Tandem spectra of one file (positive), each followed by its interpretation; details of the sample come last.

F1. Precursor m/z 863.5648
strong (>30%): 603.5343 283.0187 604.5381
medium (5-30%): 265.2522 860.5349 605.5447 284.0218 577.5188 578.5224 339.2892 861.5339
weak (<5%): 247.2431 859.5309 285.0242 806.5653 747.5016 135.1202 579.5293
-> C45H84O13P+; most likely C45H83O13P as [M+H]+. No structure assigned. Estimated probability 0.81. It comes off at 9.9 min.
Peak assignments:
265.2522 C18H33O+
339.2892 C21H39O3+
577.5188 C37H69O4+
603.5343 C39H71O4+

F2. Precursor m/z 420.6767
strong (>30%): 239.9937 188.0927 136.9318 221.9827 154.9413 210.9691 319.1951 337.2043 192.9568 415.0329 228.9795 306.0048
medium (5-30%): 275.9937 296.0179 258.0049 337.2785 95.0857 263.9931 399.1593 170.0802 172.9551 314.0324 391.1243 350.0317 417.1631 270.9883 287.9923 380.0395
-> Low-mass fragments fit 95.0857 C7H11+. No confident formula. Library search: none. It comes off at 6.5 min.

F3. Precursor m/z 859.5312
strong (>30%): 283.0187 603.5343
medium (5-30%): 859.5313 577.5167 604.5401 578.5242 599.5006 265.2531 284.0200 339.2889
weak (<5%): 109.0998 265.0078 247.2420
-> Tentative composition C43H81NaO13P+. Estimated probability 0.54. It comes off at 9.8 min.
Peak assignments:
265.2531 C18H33O+
283.0187 C6H13NaO9P+
339.2889 C21H39O3+
577.5167 C35H70NaO4+
599.5006 C37H68NaO4+
859.5313 C43H81NaO13P+ precursor

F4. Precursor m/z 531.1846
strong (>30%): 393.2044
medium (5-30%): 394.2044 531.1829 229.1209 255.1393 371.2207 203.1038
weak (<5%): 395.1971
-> No confident formula. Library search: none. It comes off at 8.7 min.

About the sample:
Source given for the study: food metagenome
Mass spectrometer: maXis
Method: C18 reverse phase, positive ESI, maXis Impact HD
Material: food
Extract: ethanol-water
Project: GFOP - Food - Plate1-26;28
